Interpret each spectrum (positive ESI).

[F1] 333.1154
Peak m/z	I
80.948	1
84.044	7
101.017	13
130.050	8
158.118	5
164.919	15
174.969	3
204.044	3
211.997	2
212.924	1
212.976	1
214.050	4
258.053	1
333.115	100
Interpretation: Fragments with one fitting formula: 158.118 C8H16NO2+, 130.050 C5H8NO3+, 84.044 C4H6NO+. Often a marker: 84.044 (glutamate or glutamine fragment); isomers are possible. No formula scored well. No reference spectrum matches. RT = 21 s

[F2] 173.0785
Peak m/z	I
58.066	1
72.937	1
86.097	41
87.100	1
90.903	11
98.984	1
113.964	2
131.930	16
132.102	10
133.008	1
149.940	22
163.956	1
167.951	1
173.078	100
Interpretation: No formula scored well. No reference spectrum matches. RT = 22 s

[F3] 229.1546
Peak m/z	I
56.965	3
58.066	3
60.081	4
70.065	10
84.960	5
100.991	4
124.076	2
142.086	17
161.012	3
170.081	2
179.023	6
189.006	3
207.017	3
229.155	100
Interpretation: Tentative composition C11H21N2O3+. RT = 23 s.
Ranked candidates for C11H20N2O3 [M]+: 30% Tmap, CC(C(=O)N1CCCC1C(=O)[O-])[N+](C)(C)C; 70% none of these
Peak formulas, by exact mass: 58.066 = C3H8N+ (C8H13NO3 lost); 60.081 = C3H10N+ (C8H11NO3 lost); 70.065 = C4H8N+ (C7H13NO3 lost); 124.076 = C7H10NO+ (C4H11NO2 lost); 142.086 = C7H12NO2+ (C4H9NO lost); 170.081 = C8H12NO3+ (C3H9N lost); 229.155 = C11H21N2O3+ (precursor)

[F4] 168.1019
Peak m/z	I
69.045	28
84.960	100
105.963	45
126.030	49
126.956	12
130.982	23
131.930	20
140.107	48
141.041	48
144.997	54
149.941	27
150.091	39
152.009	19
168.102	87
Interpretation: Ion formula C9H14NO2+; adduct and structure open. This scan alone may not settle the call. Much of the strong signal is not assigned to this ion. RT = 23 s

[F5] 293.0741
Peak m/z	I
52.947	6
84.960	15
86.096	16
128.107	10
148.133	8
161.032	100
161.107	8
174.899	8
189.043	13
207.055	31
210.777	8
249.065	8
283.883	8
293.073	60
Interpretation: Tentative composition C11H14N2NaO6+. This ion alone may not settle the call. RT = 24 s.
Peak formulas, by exact mass: 86.096 = C5H12N+; 161.032 = C6H6N2NaO2+ (C5H8O4 lost); 189.043 = C10H7NO3+•; 293.073 = C11H14N2NaO6+ (precursor)

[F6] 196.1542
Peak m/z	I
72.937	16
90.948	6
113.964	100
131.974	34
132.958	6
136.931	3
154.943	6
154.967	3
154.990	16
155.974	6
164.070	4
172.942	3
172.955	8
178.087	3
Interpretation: Likely inorganic or metal-containing ion. RT = 24 s

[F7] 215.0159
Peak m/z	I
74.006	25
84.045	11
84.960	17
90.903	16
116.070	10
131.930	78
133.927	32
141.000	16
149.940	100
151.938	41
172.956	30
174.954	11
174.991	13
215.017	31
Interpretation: Tentative composition C6H8NaO7+. The call may need more than this one scan. Much of the strong signal is not assigned to this ion. RT = 24 s

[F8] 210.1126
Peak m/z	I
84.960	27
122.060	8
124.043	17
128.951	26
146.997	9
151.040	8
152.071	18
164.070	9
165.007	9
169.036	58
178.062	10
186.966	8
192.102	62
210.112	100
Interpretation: Ion formula C11H16NO3+; adduct and structure open. RT = 25 s

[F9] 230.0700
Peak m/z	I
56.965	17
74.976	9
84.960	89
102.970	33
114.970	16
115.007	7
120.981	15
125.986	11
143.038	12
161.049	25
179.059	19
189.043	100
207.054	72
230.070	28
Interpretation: Probably not a sample metabolite as such: calcium adduct ion, CaC8H16NO4+. RT = 25 s

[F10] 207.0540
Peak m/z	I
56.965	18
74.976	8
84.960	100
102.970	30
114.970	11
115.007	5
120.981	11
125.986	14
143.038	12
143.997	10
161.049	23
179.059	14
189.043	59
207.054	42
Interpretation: Probably not a sample metabolite as such: calcium adduct ion, CaC6H15O5+. RT = 26 s

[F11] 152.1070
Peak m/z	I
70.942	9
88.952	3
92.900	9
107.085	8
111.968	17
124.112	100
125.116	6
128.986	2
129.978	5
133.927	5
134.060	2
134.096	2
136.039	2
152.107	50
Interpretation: Ion C9H14NO+, likely [M+H]+ of C9H13NO; structure open. RT = 26 s.
Peak formulas, by exact mass: 107.085 = C8H11+ (CH3NO lost); 124.112 = C8H14N+ (CO lost); 152.107 = C9H14NO+ (precursor)

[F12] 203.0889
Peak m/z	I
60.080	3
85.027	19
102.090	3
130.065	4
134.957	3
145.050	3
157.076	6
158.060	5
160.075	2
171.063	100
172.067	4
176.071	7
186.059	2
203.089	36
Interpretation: Tentative composition C7H16NaO5+. RT = 26 s.
Peak formulas, by exact mass: 171.063 = C6H12NaO4+ (CH4O lost); 203.089 = C7H16NaO5+ (precursor)

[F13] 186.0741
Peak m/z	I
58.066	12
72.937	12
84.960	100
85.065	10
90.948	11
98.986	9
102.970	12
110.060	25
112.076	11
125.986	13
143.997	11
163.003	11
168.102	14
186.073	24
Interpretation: Fragments with one fitting formula: 112.076 C6H10NO+, 85.065 C5H9O+, 58.066 C3H8N+. No formula scored well. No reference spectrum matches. RT = 27 s

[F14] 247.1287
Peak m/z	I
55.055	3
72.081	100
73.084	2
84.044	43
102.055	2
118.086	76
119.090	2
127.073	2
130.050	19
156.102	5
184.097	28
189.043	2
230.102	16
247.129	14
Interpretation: [M+H]+ of C10H18N2O5, probably gamma-glutamylvaline, CC(C)C(NC(=O)CCC(N)C(=O)O)C(=O)O. Class: Carboxylic acids and derivatives. RT = 27 s.
Ranked candidates for C10H18N2O5 [M+H]+: 71% gamma-glutamylvaline, CC(C)C(NC(=O)CCC(N)C(=O)O)C(=O)O; 4% 2-amino-5-[[(1S)-1-carboxybutyl]amino]-5-oxopentanoic acid, CCCC(NC(=O)CCC(N)C(=O)O)C(=O)O; 25% none of these
Peak formulas, by exact mass: 72.081 = C4H10N+ valine immonium; 84.044 = C4H6NO+ (C6H13NO4 lost); 118.086 = C5H12NO2+ from *NC(C(=O)O)C(C)C; 130.050 = C5H8NO3+ from *C(=O)CCC(N)C(=O)O; 156.102 = C8H14NO2+ (C2H5NO3 lost); 184.097 = C9H14NO3+ (CH5NO2 lost); 230.102 = C10H16NO5+ (NH3 lost); 247.129 = C10H19N2O5+ (precursor)

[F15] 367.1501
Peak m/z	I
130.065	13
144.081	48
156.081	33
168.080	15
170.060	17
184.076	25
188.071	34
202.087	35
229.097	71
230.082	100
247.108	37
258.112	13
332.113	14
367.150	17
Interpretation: Likely 1-beta-D-Glucopyranosyl-L-tryptophan, NC(Cc1cn(C2OC(CO)C(O)C(O)C2O)c2ccccc12)C(=O)O or a close isomer (C17H22N2O7, [M+H]+). RT = 27 s.
Ranked candidates for C17H22N2O7 [M+H]+: 30% Tryptophan 2-C-mannoside, NC(Cc1c(C2OC(CO)C(O)C(O)C2O)[nH]c2ccccc12)C(=O)O; 12% O=C(O)C1Cc2c([nH]c3ccccc23)C(C(O)C(O)C(O)C(O)CO)N1; 10% 1-beta-D-Glucopyranosyl-L-tryptophan, NC(Cc1cn(C2OC(CO)C(O)C(O)C2O)c2ccccc12)C(=O)O; 48% none of these
Peak formulas, by exact mass: 130.065 = C9H8N+; 144.081 = C10H10N+; 156.081 = C11H10N+; 168.080 = C12H10N+ (C5H13NO7 lost); 170.060 = C11H8NO+ (C6H15NO6 lost); 184.076 = C12H10NO+ (C5H13NO6 lost); 188.071 = C11H10NO2+ (C6H13NO5 lost); 202.087 = C12H12NO2+ (C5H11NO5 lost); 229.097 = C13H13N2O2+ (C4H10O5 lost); 230.082 = C13H12NO3+ (C4H11NO4 lost); 247.108 = C13H15N2O3+ (C4H8O4 lost); 258.112 = C15H16NO3+ (C2H7NO4 lost); 332.113 = C17H18NO6+ (H2O + NH3 lost); 367.150 = C17H23N2O7+ (precursor)

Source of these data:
Organism: Mus musculus
Acquired on: Q Exactive
Sample metadata: strain: C57BL/6N; method: C18 reverse phase, positive mode, Q Exactive; extract: methanol-water (4:1); treatment: control (no sleep deprivation); material: serum; health: healthy
Dataset: ONR Primary - plasma
